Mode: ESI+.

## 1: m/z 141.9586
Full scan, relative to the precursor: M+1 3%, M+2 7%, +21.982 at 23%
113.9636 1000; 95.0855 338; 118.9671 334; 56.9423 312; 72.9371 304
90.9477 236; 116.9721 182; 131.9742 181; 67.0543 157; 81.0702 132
Likely inorganic or metal-containing ion. Retention time: 6.2 min. Energy setting: 25.

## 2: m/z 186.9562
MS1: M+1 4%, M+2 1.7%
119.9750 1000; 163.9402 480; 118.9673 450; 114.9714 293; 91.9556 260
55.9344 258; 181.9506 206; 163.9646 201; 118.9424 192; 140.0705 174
Likely inorganic or metal-containing ion. Retention time: 6.3 min. Energy setting: 25.

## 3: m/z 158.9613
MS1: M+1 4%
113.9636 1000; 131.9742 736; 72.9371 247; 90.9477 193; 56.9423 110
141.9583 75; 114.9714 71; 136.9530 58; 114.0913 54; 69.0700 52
Likely inorganic or metal-containing ion. Retention time: 6.4 min. Energy setting: 25.

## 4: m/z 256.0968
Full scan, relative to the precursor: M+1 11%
182.0964 1000 C13H12N+ loss of C2H2O3; 228.1021 646 C14H14NO2+ loss of CO; 210.0913 421 C14H12NO+ loss of CH2O2; 240.0868 360; 108.0444 221 C6H6NO+
165.0701 182 C13H9+ loss of C2H5NO3; 202.0777 179; 125.0710 147; 229.1052 75; 149.0230 61 C8H5O3+
Ion C15H14NO3+, likely [M+H]+ of C15H13NO3; structure open. Retention time: 6.5 min. Energy setting: 25.
Structure candidates for C15H13NO3 [M+H]+, most likely first: O=Cc1ccc2n1C(Cc1ccccc1)C(=O)OC2: 18%; not listed: 82%

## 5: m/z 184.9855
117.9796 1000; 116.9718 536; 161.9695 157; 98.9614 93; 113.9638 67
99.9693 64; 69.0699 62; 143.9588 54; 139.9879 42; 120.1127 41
Likely inorganic or metal-containing ion. The spectrum may be mixed. Retention time: 6.5 min. Energy setting: 25.

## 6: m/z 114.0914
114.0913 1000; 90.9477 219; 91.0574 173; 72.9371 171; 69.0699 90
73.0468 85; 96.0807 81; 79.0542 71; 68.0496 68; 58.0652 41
Ion C6H12NO+, likely [M+H]+ of C6H11NO; structure open. The spectrum may be mixed. Retention time: 6.6 min. Energy setting: 25.

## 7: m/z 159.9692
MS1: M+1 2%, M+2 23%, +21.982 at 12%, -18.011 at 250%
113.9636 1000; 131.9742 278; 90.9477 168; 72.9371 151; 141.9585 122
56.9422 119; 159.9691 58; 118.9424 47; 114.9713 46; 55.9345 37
Likely inorganic or metal-containing ion. Retention time: 6.7 min. Energy setting: 25.

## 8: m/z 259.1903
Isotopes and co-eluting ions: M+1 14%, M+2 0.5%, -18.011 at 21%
129.0546 1000 C6H9O3+; 147.0650 842 C6H11O4+; 101.0596 789 C5H9O2+; 111.0440 668 C6H7O2+; 202.0777 219
71.0855 180 C5H11+; 57.0699 176 C4H9+; 83.0492 153 C5H7O+; 111.0481 117; 55.0542 101 C4H7+
Likely Mono(2-ethylhexyl) adipate, CCCCC(CC)COC(=O)CCCCC(=O)O or a close isomer (C14H26O4, [M+H]+). Retention time: 6.7 min. Energy setting: 25.
Structure candidates for C14H26O4 [M+H]+, most likely first: Mono(2-ethylhexyl) adipate, CCCCC(CC)COC(=O)CCCCC(=O)O: 20%; Diisobutyl adipate, CC(C)COC(=O)CCCCC(=O)OCC(C)C: 4%; not listed: 76%

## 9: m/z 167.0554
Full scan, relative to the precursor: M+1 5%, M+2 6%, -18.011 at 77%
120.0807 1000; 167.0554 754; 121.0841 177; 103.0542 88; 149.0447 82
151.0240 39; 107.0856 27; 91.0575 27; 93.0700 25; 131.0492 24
Likely siloxane background ion. A better scan would help confirm this. Retention time: 6.7 min. Energy setting: 25.

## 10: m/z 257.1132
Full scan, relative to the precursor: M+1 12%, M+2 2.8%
257.1131 1000 C11H17N2O5+ precursor; 240.0865 308 C11H14NO5+ loss of NH3; 108.0445 192 C6H6NO+; 125.0709 185 C6H9N2O+; 182.0963 82
149.0233 56 C8H5O3+; 228.1019 43; 210.0911 41; 202.0777 41; 183.0999 37
Tentatively 1-(beta-Ribofuranosyl)-1,4-dihydronicotinamide, NC(=O)C1=CN(C2OC(CO)C(O)C2O)C=CC1 (C11H16N2O5, [M+H]+). Retention time: 6.8 min. Energy setting: 25.
Structure candidates for C11H16N2O5 [M+H]+, most likely first: 1-(beta-Ribofuranosyl)-1,4-dihydronicotinamide, NC(=O)C1=CN(C2OC(CO)C(O)C2O)C=CC1: 54%; NC(=O)C1=CN(C2(O)COC(CO)C2O)C=CC1: 4%; not listed: 42%

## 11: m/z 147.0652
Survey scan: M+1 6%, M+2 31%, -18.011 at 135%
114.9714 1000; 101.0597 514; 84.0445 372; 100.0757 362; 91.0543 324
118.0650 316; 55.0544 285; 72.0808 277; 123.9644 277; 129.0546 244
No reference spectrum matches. Formula: undetermined. Mass differences fit H2O to 129.0546, CH2O2 to 101.0597. Fragments with one fitting formula: 129.0546 C6H9O3+, 101.0597 C5H9O2+, 84.0445 C4H6NO+, 55.0544 C4H7+. Retention time: 6.8 min. Energy setting: 25.

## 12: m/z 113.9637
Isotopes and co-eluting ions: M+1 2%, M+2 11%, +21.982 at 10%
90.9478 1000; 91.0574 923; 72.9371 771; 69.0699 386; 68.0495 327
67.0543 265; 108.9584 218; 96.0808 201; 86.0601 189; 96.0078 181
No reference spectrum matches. Formula: undetermined. Retention time: 6.8 min. Energy setting: 25.

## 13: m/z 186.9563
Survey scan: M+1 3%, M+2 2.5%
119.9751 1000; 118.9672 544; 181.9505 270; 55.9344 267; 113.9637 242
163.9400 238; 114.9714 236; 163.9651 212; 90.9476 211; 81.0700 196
Likely inorganic or metal-containing ion. Retention time: 6.9 min. Energy setting: 25.

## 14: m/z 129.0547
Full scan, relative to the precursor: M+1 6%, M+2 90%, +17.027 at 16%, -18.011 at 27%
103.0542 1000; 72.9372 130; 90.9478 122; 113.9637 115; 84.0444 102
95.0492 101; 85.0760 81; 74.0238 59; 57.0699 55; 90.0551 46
The ion is C6H9O3+. A better scan would help confirm this. Some main peaks are unassigned, so the spectrum may be mixed. Retention time: 7.0 min. Energy setting: 25.

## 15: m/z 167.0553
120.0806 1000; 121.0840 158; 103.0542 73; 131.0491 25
Likely siloxane background ion. A better scan would help confirm this. The spectrum may be mixed. Retention time: 7.1 min. Energy setting: 25.

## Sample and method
Sample origin: Homo sapiens
Mass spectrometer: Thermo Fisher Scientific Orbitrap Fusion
Sample: material: infant stool; extract: methanol; clinical group: maternal vitamin D sufficient (25-D >45 ng/mL); vitamin d status: High; sample source: Infant Stool MS Ionization; chromatography: Reversed phase; Phenomenex Luna C18 (100 mm x 1 mm, 3-micron, 100 angstrom Pore)
Title: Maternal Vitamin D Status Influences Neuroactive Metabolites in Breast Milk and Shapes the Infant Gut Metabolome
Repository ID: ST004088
